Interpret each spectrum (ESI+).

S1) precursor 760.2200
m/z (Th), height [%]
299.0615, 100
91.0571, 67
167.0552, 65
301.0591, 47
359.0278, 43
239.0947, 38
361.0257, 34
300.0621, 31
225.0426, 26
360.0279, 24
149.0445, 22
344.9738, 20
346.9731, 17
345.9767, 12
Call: Likely siloxane background ion. Confidence 0.95. RT = 24.1 min

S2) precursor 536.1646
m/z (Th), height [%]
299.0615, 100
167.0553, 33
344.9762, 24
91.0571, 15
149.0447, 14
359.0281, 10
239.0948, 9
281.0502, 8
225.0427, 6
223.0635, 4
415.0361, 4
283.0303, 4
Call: Likely siloxane background ion. Confidence 0.95. RT = 24.1 min

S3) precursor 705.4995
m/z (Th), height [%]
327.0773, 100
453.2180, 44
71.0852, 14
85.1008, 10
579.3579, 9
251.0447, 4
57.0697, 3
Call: Main product ions: 579.3579 C36H52O4P+, 453.2180 C27H34O4P+, 327.0773 C18H16O4P+, 85.1008 C6H13+, 71.0852 C5H11+. Best ion formula, uncertain: C45H70O4P+. Class: Organic phosphoric acids and derivatives. Confidence 0.67. RT = 24.1 min.
Chance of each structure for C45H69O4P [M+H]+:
  tris(2-nonylphenyl) phosphate, CCCCCCCCCc1ccccc1OP(=O)(Oc1ccccc1CCCCCCCCC)Oc1ccccc1CCCCCCCCC 0.09
  tris[2-(7-methyloctyl)phenyl] phosphate, CC(C)CCCCCCc1ccccc1OP(=O)(Oc1ccccc1CCCCCCC(C)C)Oc1ccccc1CCCCCCC(C)C 0.07
  tris(4-nonylphenyl) phosphate, CCCCCCCCCc1ccc(OP(=O)(Oc2ccc(CCCCCCCCC)cc2)Oc2ccc(CCCCCCCCC)cc2)cc1 0.07
  CCCCCCC(C)(C)c1ccc(OP(=O)(Oc2ccc(C(C)(C)CCCCCC)cc2)Oc2ccc(C(C)(C)CCCCCC)cc2)cc1 (in silico) 0.04
  not listed 0.73

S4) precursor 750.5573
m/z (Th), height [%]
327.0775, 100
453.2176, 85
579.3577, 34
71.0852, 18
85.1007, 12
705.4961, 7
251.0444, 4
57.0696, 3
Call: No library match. Formula: undetermined. Low-mass fragments fit 85.1007 C6H13+, 71.0852 C5H11+. RT = 24.2 min

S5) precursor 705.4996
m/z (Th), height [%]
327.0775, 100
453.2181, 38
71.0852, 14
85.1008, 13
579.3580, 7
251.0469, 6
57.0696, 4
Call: Peaks explained: 453.2181 C27H34O4P+, 327.0775 C18H16O4P+, 71.0852 C5H11+. Best ion formula, uncertain: C45H70O4P+. Class: Organic phosphoric acids and derivatives. Confidence 0.67. RT = 24.2 min.
Chance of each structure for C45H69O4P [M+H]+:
  tris(2-nonylphenyl) phosphate, CCCCCCCCCc1ccccc1OP(=O)(Oc1ccccc1CCCCCCCCC)Oc1ccccc1CCCCCCCCC 0.09
  tris[2-(7-methyloctyl)phenyl] phosphate, CC(C)CCCCCCc1ccccc1OP(=O)(Oc1ccccc1CCCCCCC(C)C)Oc1ccccc1CCCCCCC(C)C 0.07
  tris(4-nonylphenyl) phosphate, CCCCCCCCCc1ccc(OP(=O)(Oc2ccc(CCCCCCCCC)cc2)Oc2ccc(CCCCCCCCC)cc2)cc1 0.07
  CCCCCCC(C)(C)c1ccc(OP(=O)(Oc2ccc(C(C)(C)CCCCCC)cc2)Oc2ccc(C(C)(C)CCCCCC)cc2)cc1 (in silico) 0.04
  not listed 0.73

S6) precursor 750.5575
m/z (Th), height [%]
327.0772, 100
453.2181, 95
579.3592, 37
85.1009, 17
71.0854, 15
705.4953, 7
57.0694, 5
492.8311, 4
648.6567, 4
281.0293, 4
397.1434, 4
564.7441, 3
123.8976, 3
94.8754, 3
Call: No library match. Ranked ion formulas (unconfirmed): C47H77NO4P+ 0.25. Low-mass fragments fit 85.1009 C6H13+, 71.0854 C5H11+, 57.0694 C4H9+. RT = 24.2 min

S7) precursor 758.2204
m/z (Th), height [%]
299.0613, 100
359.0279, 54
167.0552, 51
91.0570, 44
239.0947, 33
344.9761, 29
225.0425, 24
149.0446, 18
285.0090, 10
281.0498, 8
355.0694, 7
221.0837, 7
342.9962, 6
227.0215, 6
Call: Likely siloxane background ion. Confidence 0.95. RT = 24.2 min

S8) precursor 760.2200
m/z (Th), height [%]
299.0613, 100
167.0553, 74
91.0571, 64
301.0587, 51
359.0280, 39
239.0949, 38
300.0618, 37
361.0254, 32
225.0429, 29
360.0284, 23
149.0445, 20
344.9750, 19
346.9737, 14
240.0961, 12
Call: Likely siloxane background ion. Confidence 0.95. RT = 24.2 min

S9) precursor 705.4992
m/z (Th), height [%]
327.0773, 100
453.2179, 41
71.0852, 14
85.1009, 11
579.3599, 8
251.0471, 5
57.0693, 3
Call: Fragments: 579.3599 C36H52O4P+, 453.2179 C27H34O4P+, 327.0773 C18H16O4P+, 251.0471 C12H12O4P+, 85.1009 C6H13+, 71.0852 C5H11+. Best ion formula, uncertain: C45H70O4P+. Class: Organic phosphoric acids and derivatives. Confidence 0.67. RT = 24.3 min.
Chance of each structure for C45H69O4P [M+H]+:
  tris(2-nonylphenyl) phosphate, CCCCCCCCCc1ccccc1OP(=O)(Oc1ccccc1CCCCCCCCC)Oc1ccccc1CCCCCCCCC 0.09
  tris[2-(7-methyloctyl)phenyl] phosphate, CC(C)CCCCCCc1ccccc1OP(=O)(Oc1ccccc1CCCCCCC(C)C)Oc1ccccc1CCCCCCC(C)C 0.07
  tris(4-nonylphenyl) phosphate, CCCCCCCCCc1ccc(OP(=O)(Oc2ccc(CCCCCCCCC)cc2)Oc2ccc(CCCCCCCCC)cc2)cc1 0.07
  CCCCCCC(C)(C)c1ccc(OP(=O)(Oc2ccc(C(C)(C)CCCCCC)cc2)Oc2ccc(C(C)(C)CCCCCC)cc2)cc1 (in silico) 0.04
  not listed 0.73

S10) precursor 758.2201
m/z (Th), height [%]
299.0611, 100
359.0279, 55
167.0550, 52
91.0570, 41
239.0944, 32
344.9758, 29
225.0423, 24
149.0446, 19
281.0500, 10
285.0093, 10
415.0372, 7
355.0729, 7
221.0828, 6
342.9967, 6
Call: Likely siloxane background ion. Confidence 0.95. RT = 24.3 min

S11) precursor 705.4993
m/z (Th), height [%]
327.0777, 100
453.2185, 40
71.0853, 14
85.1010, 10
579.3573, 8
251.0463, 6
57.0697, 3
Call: Peaks explained: 453.2185 C27H34O4P+, 327.0777 C18H16O4P+, 85.1010 C6H13+, 71.0853 C5H11+. Best ion formula, uncertain: C45H70O4P+. Class: Organic phosphoric acids and derivatives. Confidence 0.67. RT = 24.3 min.
Chance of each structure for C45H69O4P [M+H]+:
  tris(2-nonylphenyl) phosphate, CCCCCCCCCc1ccccc1OP(=O)(Oc1ccccc1CCCCCCCCC)Oc1ccccc1CCCCCCCCC 0.09
  tris[2-(7-methyloctyl)phenyl] phosphate, CC(C)CCCCCCc1ccccc1OP(=O)(Oc1ccccc1CCCCCCC(C)C)Oc1ccccc1CCCCCCC(C)C 0.07
  tris(4-nonylphenyl) phosphate, CCCCCCCCCc1ccc(OP(=O)(Oc2ccc(CCCCCCCCC)cc2)Oc2ccc(CCCCCCCCC)cc2)cc1 0.07
  CCCCCCC(C)(C)c1ccc(OP(=O)(Oc2ccc(C(C)(C)CCCCCC)cc2)Oc2ccc(C(C)(C)CCCCCC)cc2)cc1 (in silico) 0.04
  not listed 0.73

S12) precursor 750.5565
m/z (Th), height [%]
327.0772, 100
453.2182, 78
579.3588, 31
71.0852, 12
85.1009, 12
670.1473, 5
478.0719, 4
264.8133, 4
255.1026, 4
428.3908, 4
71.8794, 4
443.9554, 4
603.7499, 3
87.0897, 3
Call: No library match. Formula: undetermined. Low-mass fragments fit 85.1009 C6H13+, 71.0852 C5H11+. RT = 24.3 min

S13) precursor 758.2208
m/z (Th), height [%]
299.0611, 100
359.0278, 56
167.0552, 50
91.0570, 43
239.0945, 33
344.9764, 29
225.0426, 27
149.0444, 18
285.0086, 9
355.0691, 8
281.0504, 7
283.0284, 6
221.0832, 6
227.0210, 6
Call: Likely siloxane background ion. Confidence 0.95. RT = 24.3 min

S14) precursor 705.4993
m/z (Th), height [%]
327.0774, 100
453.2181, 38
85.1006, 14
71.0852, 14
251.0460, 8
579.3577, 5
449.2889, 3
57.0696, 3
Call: Fragment formulas: 579.3577 C36H52O4P+, 453.2181 C27H34O4P+, 327.0774 C18H16O4P+, 251.0460 C12H12O4P+, 85.1006 C6H13+, 71.0852 C5H11+. Best ion formula, uncertain: C45H70O4P+. Class: Organic phosphoric acids and derivatives. Confidence 0.67. RT = 24.5 min.
Chance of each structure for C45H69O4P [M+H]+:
  tris(2-nonylphenyl) phosphate, CCCCCCCCCc1ccccc1OP(=O)(Oc1ccccc1CCCCCCCCC)Oc1ccccc1CCCCCCCCC 0.09
  tris[2-(7-methyloctyl)phenyl] phosphate, CC(C)CCCCCCc1ccccc1OP(=O)(Oc1ccccc1CCCCCCC(C)C)Oc1ccccc1CCCCCCC(C)C 0.07
  tris(4-nonylphenyl) phosphate, CCCCCCCCCc1ccc(OP(=O)(Oc2ccc(CCCCCCCCC)cc2)Oc2ccc(CCCCCCCCC)cc2)cc1 0.07
  CCCCCCC(C)(C)c1ccc(OP(=O)(Oc2ccc(C(C)(C)CCCCCC)cc2)Oc2ccc(C(C)(C)CCCCCC)cc2)cc1 (in silico) 0.04
  not listed 0.73

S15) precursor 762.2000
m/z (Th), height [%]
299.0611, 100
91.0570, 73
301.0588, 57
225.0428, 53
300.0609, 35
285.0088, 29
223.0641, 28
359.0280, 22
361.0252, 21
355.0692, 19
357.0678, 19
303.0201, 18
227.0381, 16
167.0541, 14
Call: Likely siloxane background ion. This scan alone may not settle the call. Confidence 0.93. RT = 24.5 min

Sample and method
Source given for the study: environmental samples
Mass spectrometer: Q Exactive
Preparation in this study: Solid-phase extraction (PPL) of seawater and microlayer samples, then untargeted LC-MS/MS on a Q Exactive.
Setting: seaspray mesocosm
Extract: solid-phase extraction (PPL)
Material: dissolved organic matter
Data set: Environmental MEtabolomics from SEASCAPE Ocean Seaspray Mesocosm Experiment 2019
